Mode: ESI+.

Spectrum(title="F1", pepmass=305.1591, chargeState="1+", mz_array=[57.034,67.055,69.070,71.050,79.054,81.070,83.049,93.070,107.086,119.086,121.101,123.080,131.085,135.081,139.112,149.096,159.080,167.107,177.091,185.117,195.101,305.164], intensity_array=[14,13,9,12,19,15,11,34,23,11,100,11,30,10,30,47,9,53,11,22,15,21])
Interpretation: Ion C14H25O7+, likely [M+H]+ of C14H24O7; structure open. Confidence 0.79. It comes off at 160 s.
Peaks:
195.101 C11H15O3+ (C3H10O4 lost)
185.117 C10H17O3+ (C4H8O4 lost)
177.091 C11H13O2+ (C3H12O5 lost)
167.107 C10H15O2+ (C4H10O5 lost)
159.080 C11H11O+ (C3H14O6 lost)
139.112 C9H15O+ (C5H10O6 lost)
131.085 C10H11+ (C4H14O7 lost)
119.086 C9H11+ (C5H14O7 lost)
107.086 C8H11+ (C6H14O7 lost)
93.070 C7H9+
83.049 C5H7O+
81.070 C6H9+
79.054 C6H7+
71.050 C4H7O+
69.070 C5H9+
67.055 C5H7+
57.034 C3H5O+

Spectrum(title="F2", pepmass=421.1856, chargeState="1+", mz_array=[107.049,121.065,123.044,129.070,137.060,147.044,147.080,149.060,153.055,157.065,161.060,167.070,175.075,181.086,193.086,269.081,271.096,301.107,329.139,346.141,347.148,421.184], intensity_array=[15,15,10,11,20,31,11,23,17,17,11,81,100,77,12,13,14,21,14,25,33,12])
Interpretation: Ion C22H29O8+, likely [M+H]+ of C22H28O8; structure open. Confidence 0.84. It comes off at 161 s.
Peaks:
421.184 precursor
347.148 C19H23O6+ (C3H6O2 lost)
346.141 C19H22O6+•
329.139 C19H21O5+ (C3H8O3 lost)
301.107 C17H17O5+ (C5H12O3 lost)
271.096 C16H15O4+ (C6H14O4 lost)
193.086 C11H13O3+
181.086 C10H13O3+
175.075 C11H11O2+
167.070 C9H11O3+
161.060 C10H9O2+
157.065 C11H9O+
153.055 C8H9O3+
149.060 C9H9O2+
147.080 C10H11O+
147.044 C9H7O2+
137.060 C8H9O2+
129.070 C10H9+
123.044 C7H7O2+
121.065 C8H9O+
107.049 C7H7O+

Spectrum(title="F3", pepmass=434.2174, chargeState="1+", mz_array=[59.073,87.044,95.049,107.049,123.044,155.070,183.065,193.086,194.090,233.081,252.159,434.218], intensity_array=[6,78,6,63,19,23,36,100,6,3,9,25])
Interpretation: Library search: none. Ranked ion formulas (unconfirmed): C23H32NO7+ (score 0.80, explains 90%). If C23H32NO7+: peaks explained: 252.159 C14H22NO3+, 193.086 C11H13O3+, 183.065 C9H11O4+, 155.070 C8H11O3+, 123.044 C7H7O2+, 107.049 C7H7O+, 95.049 C6H7O+, 87.044 C4H7O2+. It comes off at 162 s.

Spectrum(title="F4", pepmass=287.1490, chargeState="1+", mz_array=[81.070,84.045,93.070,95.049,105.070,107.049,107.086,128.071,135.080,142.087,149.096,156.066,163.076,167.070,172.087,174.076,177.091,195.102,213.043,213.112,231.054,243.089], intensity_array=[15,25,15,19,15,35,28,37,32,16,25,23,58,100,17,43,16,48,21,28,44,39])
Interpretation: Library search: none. Formula: undetermined. Losses from the precursor: C6H12O6 to 107.086. Small ions: 172.087 C10H10N3+, 142.087 C7H12NO2+, 128.071 C6H10NO2+, 107.086 C8H11+, 107.049 C7H7O+, 105.070 C8H9+, 95.049 C6H7O+, 93.070 C7H9+, 84.045 C4H6NO+, 81.070 C6H9+. Commonly read as 84.045 (glutamate or glutamine fragment), though other structures fit. It comes off at 163 s.

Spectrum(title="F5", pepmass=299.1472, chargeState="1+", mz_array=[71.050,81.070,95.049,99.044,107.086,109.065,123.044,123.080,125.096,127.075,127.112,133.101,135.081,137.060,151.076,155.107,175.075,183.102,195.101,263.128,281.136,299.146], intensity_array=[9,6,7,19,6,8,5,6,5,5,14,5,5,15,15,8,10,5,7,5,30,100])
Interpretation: Best ion formula, uncertain: C13H24NaO6+. Another ion of the same compound would help confirm this. Confidence 0.74. It comes off at 164 s.
Peaks:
299.146 precursor
281.136 C13H22NaO5+ (H2O lost)
195.101 C11H15O3+ (C2H9NaO3 lost)
183.102 C10H15O3+ (C3H9NaO3 lost)
175.075 C11H11O2+ (C2H13NaO4 lost)
155.107 C9H15O2+ (C4H9NaO4 lost)
151.076 C9H11O2+ (C4H13NaO4 lost)
137.060 C8H9O2+ (C5H15NaO4 lost)
127.112 C8H15O+ (C5H9NaO5 lost)
127.075 C7H11O2+ (C6H13NaO4 lost)
123.044 C7H7O2+ (C6H17NaO4 lost)
109.065 C7H9O+ (C6H15NaO5 lost)
107.086 C8H11+ (C5H13NaO6 lost)
99.044 C5H7O2+
95.049 C6H7O+
81.070 C6H9+
71.050 C4H7O+

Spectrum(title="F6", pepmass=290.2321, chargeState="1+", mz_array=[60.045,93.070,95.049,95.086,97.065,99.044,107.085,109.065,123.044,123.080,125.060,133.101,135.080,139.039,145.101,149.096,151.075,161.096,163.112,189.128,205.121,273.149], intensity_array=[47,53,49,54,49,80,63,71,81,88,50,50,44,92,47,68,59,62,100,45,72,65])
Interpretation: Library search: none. Formula: undetermined. Small ions: 60.045 C2H6NO+. It comes off at 164 s.

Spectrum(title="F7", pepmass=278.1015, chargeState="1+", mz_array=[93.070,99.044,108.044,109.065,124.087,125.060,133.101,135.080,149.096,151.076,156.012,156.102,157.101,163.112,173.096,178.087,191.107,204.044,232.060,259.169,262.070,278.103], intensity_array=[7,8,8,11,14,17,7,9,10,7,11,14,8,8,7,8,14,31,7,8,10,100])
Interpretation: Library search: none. Ranked ion formulas (unconfirmed): C14H16NO5+ (score 0.62, explains 80%). The first would be C14H15NO5 as [M+H]+. If C14H16NO5+: fragments: 232.060 C12H10NO4+, 191.107 C12H15O2+, 178.087 C10H12NO2+, 173.096 C12H13O+, 163.112 C11H15O+, 157.101 C12H13+, 151.076 C9H11O2+, 125.060 C7H9O2+, 109.065 C7H9O+, 108.044 C6H6NO+, 99.044 C5H7O2+, 93.070 C7H9+. Losses from the precursor: C2H6O to 232.060. It comes off at 164 s.

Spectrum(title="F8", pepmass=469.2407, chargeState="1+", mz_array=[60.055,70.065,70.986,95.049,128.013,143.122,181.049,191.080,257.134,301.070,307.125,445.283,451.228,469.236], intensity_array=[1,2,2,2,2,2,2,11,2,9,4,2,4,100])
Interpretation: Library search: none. Formula: undetermined. Small ions: 70.065 C4H8N+. Commonly read as 70.065 (proline immonium), though other structures fit. It comes off at 164 s.

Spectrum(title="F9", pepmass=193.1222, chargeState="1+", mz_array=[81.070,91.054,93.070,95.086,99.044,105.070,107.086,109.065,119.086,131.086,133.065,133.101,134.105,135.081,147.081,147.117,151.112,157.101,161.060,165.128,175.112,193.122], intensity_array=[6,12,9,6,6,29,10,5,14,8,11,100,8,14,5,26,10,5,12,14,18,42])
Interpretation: [M+H-H2O]+ of C12H18O3; probably Jasmonic acid, CCC=CCC1C(=O)CCC1CC(=O)O or a near isomer. Confidence 0.79. It comes off at 165 s.
Structure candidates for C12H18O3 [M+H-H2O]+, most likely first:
Jasmonic acid, CCC=CCC1C(=O)CCC1CC(=O)O 22%
something else 78%
Peaks:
193.122 precursor
175.112 C12H15O+ (H2O lost)
165.128 C11H17O+ (CO lost)
157.101 C12H13+ (2 H2O lost)
151.112 C10H15O+ (C2H2O lost)
147.117 C11H15+ (CH2O2 lost)
147.081 C10H11O+ (C2H6O lost)
133.065 C9H9O+ (C3H8O lost)
131.086 C10H11+ (C2H6O2 lost)
119.086 C9H11+ (C3H6O2 lost)
109.065 C7H9O+ (C5H8O lost)
107.086 C8H11+ (C4H6O2 lost)
105.070 C8H9+ (C4H8O2 lost)
99.044 C5H7O2+ (C7H10 lost)
95.086 C7H11+ (C5H6O2 lost)
93.070 C7H9+ (C5H8O2 lost)
91.054 C7H7+ (C5H10O2 lost)
81.070 C6H9+ (C6H8O2 lost)

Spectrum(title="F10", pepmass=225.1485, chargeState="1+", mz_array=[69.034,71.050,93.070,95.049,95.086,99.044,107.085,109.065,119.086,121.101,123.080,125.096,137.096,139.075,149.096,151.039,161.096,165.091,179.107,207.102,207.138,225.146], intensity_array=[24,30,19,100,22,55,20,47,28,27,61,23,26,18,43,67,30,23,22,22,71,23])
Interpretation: Ion C13H21O3+, likely [M+H]+ of C13H20O3; structure open. Confidence 0.75. It comes off at 165 s.
Peaks:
207.138 C13H19O2+ (H2O lost)
179.107 C11H15O2+ (C2H6O lost)
165.091 C10H13O2+ (C3H8O lost)
161.096 C11H13O+ (C2H8O2 lost)
139.075 C8H11O2+ (C5H10O lost)
137.096 C9H13O+ (C4H8O2 lost)
119.086 C9H11+ (C4H10O3 lost)
109.065 C7H9O+ (C6H12O2 lost)
107.085 C8H11+ (C5H10O3 lost)
99.044 C5H7O2+ (C8H14O lost)
95.086 C7H11+ (C6H10O3 lost)
95.049 C6H7O+ (C7H14O2 lost)
93.070 C7H9+ (C6H12O3 lost)
71.050 C4H7O+ (C9H14O2 lost)
69.034 C4H5O+ (C9H16O2 lost)

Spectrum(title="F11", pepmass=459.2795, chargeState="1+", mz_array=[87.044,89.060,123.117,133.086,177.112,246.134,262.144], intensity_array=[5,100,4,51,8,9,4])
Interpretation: [M+H]+ of C20H42O11, probably decaethylene glycol, OCCOCCOCCOCCOCCOCCOCCOCCOCCOCCO. Likely class: Organooxygen compounds. Confidence 0.89. It comes off at 166 s.
Structure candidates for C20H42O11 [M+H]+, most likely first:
decaethylene glycol, OCCOCCOCCOCCOCCOCCOCCOCCOCCOCCO 89%
something else 11%
Peaks:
177.112 C8H17O4+ (piece *CCOCCOCCOCCO)
123.117 C9H15+
89.060 C4H9O2+ (piece *CCOCCO)
87.044 C4H7O2+

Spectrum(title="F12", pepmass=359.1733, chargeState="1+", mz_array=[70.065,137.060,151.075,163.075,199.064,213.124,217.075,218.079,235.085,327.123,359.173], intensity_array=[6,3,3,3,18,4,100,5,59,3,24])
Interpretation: Likely metal adduct ion. Confidence 0.77. It comes off at 167 s.

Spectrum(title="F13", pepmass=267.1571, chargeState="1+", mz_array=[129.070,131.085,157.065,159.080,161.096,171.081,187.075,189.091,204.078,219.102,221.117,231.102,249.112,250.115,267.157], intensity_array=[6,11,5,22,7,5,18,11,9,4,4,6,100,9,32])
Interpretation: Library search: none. Formula: undetermined. Small ions: 131.085 C10H11+. It comes off at 167 s.

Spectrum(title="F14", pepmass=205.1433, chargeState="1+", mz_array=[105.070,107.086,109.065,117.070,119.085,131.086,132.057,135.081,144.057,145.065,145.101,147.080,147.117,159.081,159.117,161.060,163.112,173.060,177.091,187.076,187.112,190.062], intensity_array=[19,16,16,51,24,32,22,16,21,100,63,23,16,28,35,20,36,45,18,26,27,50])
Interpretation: Composition C10H21O4+; not identified further. Another ion of the same compound would help confirm this. Some main peaks are unassigned, so the spectrum may be mixed. It comes off at 168 s.

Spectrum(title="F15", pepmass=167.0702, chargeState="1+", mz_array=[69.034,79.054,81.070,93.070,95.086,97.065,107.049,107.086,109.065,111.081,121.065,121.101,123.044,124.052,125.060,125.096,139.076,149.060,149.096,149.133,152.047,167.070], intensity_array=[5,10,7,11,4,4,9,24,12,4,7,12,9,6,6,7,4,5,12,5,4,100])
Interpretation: Ion C9H11O3+, likely [M+H]+ of C9H10O3; structure open. Confidence 0.82. It comes off at 168 s.
Peaks:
167.070 precursor
152.047 C8H8O3+•
149.060 C9H9O2+ (H2O lost)
139.076 C8H11O2+ (CO lost)
125.060 C7H9O2+ (C2H2O lost)
124.052 C7H8O2+•
123.044 C7H7O2+ (C2H4O lost)
121.065 C8H9O+ (CH2O2 lost)
111.081 C7H11O+ (C2O2 lost)
109.065 C7H9O+ (C2H2O2 lost)
107.049 C7H7O+ (C2H4O2 lost)
97.065 C6H9O+ (C3H2O2 lost)
95.086 C7H11+ (C2O3 lost)
93.070 C7H9+ (C2H2O3 lost)
81.070 C6H9+ (C3H2O3 lost)
79.054 C6H7+ (C3H4O3 lost)
69.034 C4H5O+ (C5H6O2 lost)

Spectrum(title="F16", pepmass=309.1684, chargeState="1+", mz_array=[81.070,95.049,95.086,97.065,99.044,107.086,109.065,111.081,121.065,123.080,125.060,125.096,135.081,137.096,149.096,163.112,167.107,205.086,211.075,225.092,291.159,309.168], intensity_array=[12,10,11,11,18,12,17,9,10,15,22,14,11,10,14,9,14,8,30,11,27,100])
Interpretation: Best ion formula, uncertain: C15H26NaO5+. This scan alone may not settle the call. Confidence 0.51. It comes off at 169 s.
Peaks:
309.168 precursor
167.107 C10H15O2+ (C5H11NaO3 lost)
163.112 C11H15O+ (C4H11NaO4 lost)
137.096 C9H13O+ (C6H13NaO4 lost)
125.060 C7H9O2+ (C8H17NaO3 lost)
121.065 C8H9O+ (C7H17NaO4 lost)
111.081 C7H11O+ (C8H15NaO4 lost)
109.065 C7H9O+
107.086 C8H11+
99.044 C5H7O2+
97.065 C6H9O+
95.086 C7H11+
95.049 C6H7O+
81.070 C6H9+

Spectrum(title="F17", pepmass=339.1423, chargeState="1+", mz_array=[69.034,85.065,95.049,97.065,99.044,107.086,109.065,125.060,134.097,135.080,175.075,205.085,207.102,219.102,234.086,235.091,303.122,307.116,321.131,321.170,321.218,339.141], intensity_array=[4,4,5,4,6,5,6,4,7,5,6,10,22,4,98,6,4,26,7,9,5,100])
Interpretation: Best ion formula, uncertain: C15H24NaO7+. This scan alone may not settle the call. Confidence 0.69. It comes off at 169 s.
Peaks:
339.141 precursor
321.131 C15H22NaO6+ (H2O lost)
307.116 C14H20NaO6+ (CH4O lost)
234.086 C11H15NaO4+•
219.102 C13H15O3+ (C2H9NaO4 lost)
207.102 C12H15O3+ (C3H9NaO4 lost)
205.085 C12H13O3+ (C3H11NaO4 lost)
175.075 C11H11O2+ (C4H13NaO5 lost)
125.060 C7H9O2+
109.065 C7H9O+
107.086 C8H11+
99.044 C5H7O2+
97.065 C6H9O+
95.049 C6H7O+
85.065 C5H9O+
69.034 C4H5O+

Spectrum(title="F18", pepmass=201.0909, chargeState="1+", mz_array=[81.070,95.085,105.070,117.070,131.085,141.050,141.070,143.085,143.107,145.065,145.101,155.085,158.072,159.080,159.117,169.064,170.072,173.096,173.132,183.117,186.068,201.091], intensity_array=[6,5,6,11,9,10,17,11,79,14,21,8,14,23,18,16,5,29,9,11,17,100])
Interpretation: Composition C13H13O2+; not identified further. Confidence 0.99. It comes off at 169 s.
Peaks:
201.091 precursor
186.068 C12H10O2+•
173.096 C12H13O+ (CO lost)
169.064 C12H9O+ (CH4O lost)
159.080 C11H11O+ (C2H2O lost)
158.072 C11H10O+•
155.085 C12H11+ (CH2O2 lost)
145.101 C11H13+ (C2O2 lost)
145.065 C10H9O+ (C3H4O lost)
143.085 C11H11+ (C2H2O2 lost)
141.070 C11H9+ (C2H4O2 lost)
131.085 C10H11+ (C3H2O2 lost)
117.070 C9H9+ (C4H4O2 lost)
105.070 C8H9+ (C5H4O2 lost)
81.070 C6H9+ (C7H4O2 lost)

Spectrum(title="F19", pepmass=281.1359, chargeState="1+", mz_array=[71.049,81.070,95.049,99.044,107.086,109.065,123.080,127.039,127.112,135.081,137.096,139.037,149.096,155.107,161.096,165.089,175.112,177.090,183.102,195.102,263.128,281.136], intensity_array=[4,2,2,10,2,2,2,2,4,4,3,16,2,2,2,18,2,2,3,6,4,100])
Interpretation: Ion C13H22NaO5+, likely [M+Na]+ of C13H22O5; structure open. Confidence 0.80. It comes off at 170 s.
Peaks:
281.136 precursor
195.102 C11H15O3+ (C2H7NaO2 lost)
183.102 C10H15O3+ (C3H7NaO2 lost)
177.090 C11H13O2+ (C2H9NaO3 lost)
175.112 C12H15O+ (CH7NaO4 lost)
165.089 C8H14NaO2+ (C5H8O3 lost)
161.096 C11H13O+ (C2H9NaO4 lost)
155.107 C9H15O2+ (C4H7NaO3 lost)
139.037 C5H8NaO3+ (C8H14O2 lost)
137.096 C9H13O+ (C4H9NaO4 lost)
127.112 C8H15O+ (C5H7NaO4 lost)
127.039 C6H7O3+ (C7H15NaO2 lost)
109.065 C7H9O+ (C6H13NaO4 lost)
107.086 C8H11+ (C5H11NaO5 lost)
99.044 C5H7O2+ (C8H15NaO3 lost)
95.049 C6H7O+ (C7H15NaO4 lost)
81.070 C6H9+
71.049 C4H7O+

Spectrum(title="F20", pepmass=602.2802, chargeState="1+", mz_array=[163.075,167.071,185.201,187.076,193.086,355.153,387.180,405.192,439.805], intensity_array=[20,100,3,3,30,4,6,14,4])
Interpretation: Tentatively COc1cc(CC(CO)C(COC2OC(CO)C(O)C(O)C2O)Cc2cc(OC)c(O)c(OC)c2)cc(OC)c1O or a related isomer (C28H40O13, [M+NH4]+). Likely class: Lignan glycosides. Confidence 0.51. It comes off at 172 s.
Structure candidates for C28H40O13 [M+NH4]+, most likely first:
COc1cc(CC(CO)C(COC2OC(CO)C(O)C(O)C2O)Cc2cc(OC)c(O)c(OC)c2)cc(OC)c1O 23%
COCC(Cc1cc(OC)c(O)c(OC)c1)C(COC1OC(CO)C(O)C(O)C1O)Cc1cc(O)c(O)c(OC)c1 4%
COc1cc(CC(CO)C(CO)Cc2cc(OC)c(OC3OC(CO)C(O)C(O)C3O)c(OC)c2)cc(OC)c1O 3%
something else 70%
Peaks:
405.192 C22H29O7+ (C6H15NO6 lost)
193.086 C11H13O3+
167.071 C9H11O3+
163.075 C10H11O2+

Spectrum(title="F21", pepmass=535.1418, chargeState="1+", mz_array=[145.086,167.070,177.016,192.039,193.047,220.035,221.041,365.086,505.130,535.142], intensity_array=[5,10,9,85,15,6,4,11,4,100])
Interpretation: Tentatively COc1cc(C(=O)OCC2OC(Oc3c(OC)cc(O)cc3OC)C(O)C(O)C2O)cc(OC)c1O or a related isomer (C23H28O13, [M+Na]+). Likely class: Tannins. Confidence 0.52. It comes off at 172 s.
Structure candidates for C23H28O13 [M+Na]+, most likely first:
COc1cc(C(=O)OCC2OC(Oc3c(OC)cc(O)cc3OC)C(O)C(O)C2O)cc(OC)c1O 19%
COc1cc(C(=O)OCC2OC(Oc3cc(O)c(OC)c(OC)c3)C(O)C(O)C2O)cc(OC)c1O 9%
COc1cc(OC2OC(COC(=O)c3cc(OC)c(O)c(OC)c3)C(O)C(O)C2O)cc(OC)c1O (in silico) 6%
something else 66%
Peaks:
535.142 precursor
505.130 C22H26NaO12+ (CH2O lost)
193.047 C8H10NaO4+
192.039 C8H9NaO4+•
177.016 C7H6NaO4+
167.070 C9H11O3+
145.086 C7H13O3+

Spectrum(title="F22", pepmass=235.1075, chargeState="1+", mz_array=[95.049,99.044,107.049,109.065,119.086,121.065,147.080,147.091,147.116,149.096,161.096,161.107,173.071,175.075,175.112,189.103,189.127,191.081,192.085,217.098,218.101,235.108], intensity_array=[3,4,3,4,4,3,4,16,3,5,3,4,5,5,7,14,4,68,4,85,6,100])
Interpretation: [M+H]+ of C12H14N2O3; best candidate, uncertain: 4-(2-hydroxyethyl)-6,7-dimethyl-1H-quinoxaline-2,3-dione, Cc1cc2[nH]c(=O)c(=O)n(CCO)c2cc1C. Confidence 0.53. It comes off at 173 s.
Structure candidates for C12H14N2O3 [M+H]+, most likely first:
4-(2-hydroxyethyl)-6,7-dimethyl-1H-quinoxaline-2,3-dione, Cc1cc2[nH]c(=O)c(=O)n(CCO)c2cc1C 53%
something else 47%
Peaks:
235.108 precursor
217.098 C12H13N2O2+ (H2O lost)
191.081 C10H11N2O2+ (C2H4O lost)
189.103 C11H13N2O+ (CH2O2 lost)
175.075 C11H11O2+ (CH4N2O lost)
173.071 C10H9N2O+ (C2H6O2 lost)
161.107 C10H13N2+ (C2H2O3 lost)
161.096 C11H13O+ (CH2N2O2 lost)
147.091 C9H11N2+ (C3H4O3 lost)
147.080 C10H11O+ (C2H4N2O2 lost)
119.086 C9H11+ (C3H4N2O3 lost)
109.065 C7H9O+ (C5H6N2O2 lost)
99.044 C5H7O2+ (C7H8N2O lost)

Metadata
Species: Homo sapiens
MS platform: Q Exactive
Preparation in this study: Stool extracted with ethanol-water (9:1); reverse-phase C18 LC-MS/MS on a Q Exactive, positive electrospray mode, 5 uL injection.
Extract: ethanol-water (9:1)
Time: visit 1
Material: stool
Treatment: sleep restriction/sleep loss
Method: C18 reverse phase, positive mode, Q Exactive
Data set: ONR Primary - Stool
Accession: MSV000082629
